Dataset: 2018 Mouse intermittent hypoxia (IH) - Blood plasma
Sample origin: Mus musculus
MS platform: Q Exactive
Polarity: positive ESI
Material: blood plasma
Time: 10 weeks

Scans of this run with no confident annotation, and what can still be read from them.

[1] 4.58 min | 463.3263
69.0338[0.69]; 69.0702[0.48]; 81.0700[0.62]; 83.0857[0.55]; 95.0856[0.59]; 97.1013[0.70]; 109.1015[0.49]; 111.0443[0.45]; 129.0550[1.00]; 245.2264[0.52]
Ion C24H47O8+, likely [M+H]+ of C24H46O8; structure open. Class: Fatty Acyls. (p = 0.78).
Ranked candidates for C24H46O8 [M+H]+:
0.09 CCCCCCCCC1OC1CCCCCCCC(=O)OCC(O)C(O)C(O)C(O)CO
0.07 CCCCCCCCC(O)C(O)CCCCCCCC(=O)OCC(O)C1OCC(O)C1O (in silico)
0.84 other

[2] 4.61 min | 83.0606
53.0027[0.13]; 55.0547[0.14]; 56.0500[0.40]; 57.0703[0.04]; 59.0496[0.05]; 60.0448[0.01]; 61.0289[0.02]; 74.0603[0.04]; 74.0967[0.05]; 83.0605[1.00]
Losses from the precursor: HCN to 56.0500. Ion C4H7N2+, likely [M+H]+ of C4H6N2; structure open.

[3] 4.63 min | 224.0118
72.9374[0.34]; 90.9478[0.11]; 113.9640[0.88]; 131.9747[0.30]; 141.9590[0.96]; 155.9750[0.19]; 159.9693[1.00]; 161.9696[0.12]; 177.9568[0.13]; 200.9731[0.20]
Likely inorganic or metal-containing ion. (p = 0.80)

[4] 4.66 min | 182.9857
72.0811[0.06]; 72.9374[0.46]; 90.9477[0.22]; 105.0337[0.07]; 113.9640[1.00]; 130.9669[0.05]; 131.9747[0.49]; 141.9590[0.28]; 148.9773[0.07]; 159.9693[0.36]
Likely inorganic or metal-containing ion. (p = 0.80)

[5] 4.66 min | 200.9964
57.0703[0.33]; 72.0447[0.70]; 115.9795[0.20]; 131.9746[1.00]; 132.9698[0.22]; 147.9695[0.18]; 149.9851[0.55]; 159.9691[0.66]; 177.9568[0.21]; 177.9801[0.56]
Likely inorganic or metal-containing ion. (p = 0.80)

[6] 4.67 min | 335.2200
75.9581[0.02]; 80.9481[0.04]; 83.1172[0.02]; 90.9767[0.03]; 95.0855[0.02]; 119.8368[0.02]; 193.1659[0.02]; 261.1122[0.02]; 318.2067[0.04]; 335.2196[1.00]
Tentative composition C18H32NaO4+. This ion alone may not settle the call.

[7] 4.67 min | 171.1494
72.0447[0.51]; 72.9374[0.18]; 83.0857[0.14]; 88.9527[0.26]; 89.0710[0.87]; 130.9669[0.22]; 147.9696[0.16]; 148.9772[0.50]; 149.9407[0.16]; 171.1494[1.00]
Ion formula C9H19N2O+; adduct and structure open.

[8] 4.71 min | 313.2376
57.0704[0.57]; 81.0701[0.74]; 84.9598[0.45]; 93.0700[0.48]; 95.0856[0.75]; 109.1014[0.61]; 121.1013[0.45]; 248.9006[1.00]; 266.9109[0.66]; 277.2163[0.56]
Losses from the precursor: 2 H2O to 277.2163. Tentative composition C18H33O4+. (p = 0.70)
